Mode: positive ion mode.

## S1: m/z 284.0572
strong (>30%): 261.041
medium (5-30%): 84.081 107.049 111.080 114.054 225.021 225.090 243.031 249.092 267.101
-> By mass alone: 114.054 C5H8NO2+, 111.080 C7H11O+, 107.049 C7H7O+, 84.081 C5H10N+. No confident formula. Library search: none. Retention 196 s.

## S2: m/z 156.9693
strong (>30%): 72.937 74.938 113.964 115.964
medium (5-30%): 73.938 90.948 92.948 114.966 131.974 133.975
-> Reads as inorganic or metal-containing ion. (p = 0.80). Retention 717 s.

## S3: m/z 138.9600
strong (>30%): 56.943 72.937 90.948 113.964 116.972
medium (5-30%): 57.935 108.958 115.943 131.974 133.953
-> Reads as inorganic or metal-containing ion. (p = 0.80). Retention 721 s.

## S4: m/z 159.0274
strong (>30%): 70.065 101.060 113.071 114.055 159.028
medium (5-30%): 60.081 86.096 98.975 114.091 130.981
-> No confident formula. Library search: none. Retention 21 s.

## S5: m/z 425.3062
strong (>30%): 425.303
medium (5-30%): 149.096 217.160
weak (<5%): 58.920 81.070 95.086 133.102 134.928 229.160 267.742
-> By mass alone: 149.096 C10H13O+, 95.086 C7H11+. No confident formula. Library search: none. Retention 412 s.

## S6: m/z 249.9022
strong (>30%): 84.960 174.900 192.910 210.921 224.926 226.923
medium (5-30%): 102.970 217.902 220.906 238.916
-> Reads as inorganic or metal-containing ion. (p = 0.80). Retention 721 s.

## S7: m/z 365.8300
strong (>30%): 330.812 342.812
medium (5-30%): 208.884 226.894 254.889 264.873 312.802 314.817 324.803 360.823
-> Reads as inorganic or metal-containing ion. (p = 0.80). Retention 716 s.

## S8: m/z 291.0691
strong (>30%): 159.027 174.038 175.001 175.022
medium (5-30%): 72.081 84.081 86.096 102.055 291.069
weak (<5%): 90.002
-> Tentative composition C10H12N4NaO5+. (p = 0.59). Retention 27 s.
Candidates for C10H12N4O5 [M+Na]+, with the chance of each: 0.17 Inosine, O=c1nc[nH]c2c1ncn2C1OC(CO)C(O)C1O; 0.06 O=c1[nH]c(=O)c2ncn(C3CC(O)C(CO)O3)c2[nH]1; 0.04 O=c1c2ncn(C3CC(O)C(CO)O3)c2ncn1O; 0.73 not listed
Annotated peaks: m/z 72.081 C4H10N+; m/z 84.081 C5H10N+; m/z 102.055 C4H8NO2+ (C6H4N3NaO3 lost); m/z 159.027 C5H4N4NaO+ (C5H8O4 lost); m/z 174.038 C4H6N4O4+•; m/z 175.022 C5H4N4NaO2+ (C5H8O3 lost); m/z 291.069 precursor

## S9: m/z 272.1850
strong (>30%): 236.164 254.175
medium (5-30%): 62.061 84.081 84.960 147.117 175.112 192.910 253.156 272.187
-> Ion C14H26NO4+, likely [M+H]+ of C14H25NO4; structure open. (p = 0.70). Retention 180 s.
Annotated peaks: m/z 62.061 C2H8NO+; m/z 84.081 C5H10N+ (C9H16O4 lost); m/z 147.117 C11H15+ (C3H11NO4 lost); m/z 175.112 C12H15O+ (C2H11NO3 lost); m/z 236.164 C14H22NO2+ (2 H2O lost); m/z 254.175 C14H24NO3+ (H2O lost); m/z 272.187 precursor

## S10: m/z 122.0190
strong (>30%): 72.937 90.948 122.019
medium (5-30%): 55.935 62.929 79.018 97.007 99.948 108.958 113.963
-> Reads as inorganic or metal-containing ion. (p = 0.80). Retention 240 s.

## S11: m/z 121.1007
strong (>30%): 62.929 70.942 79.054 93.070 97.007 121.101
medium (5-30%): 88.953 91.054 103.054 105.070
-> Composition C9H13+; not identified further. Retention 258 s.

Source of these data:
Source: Mus musculus
MS platform: Q Exactive
Sample metadata: sleep: sleep deprivation; strain: C57BL/6N; time: post stress; material: stool; latitude and longitude as deposited: 42.06 N, 87.67 W; method: C18 reverse phase, positive mode, Q Exactive; extract: methanol-water (1:1); treatment: MV
Dataset: ONR Primary - Stool
Tags: sleep, GNPS, ONR, Stool, Metabolomics
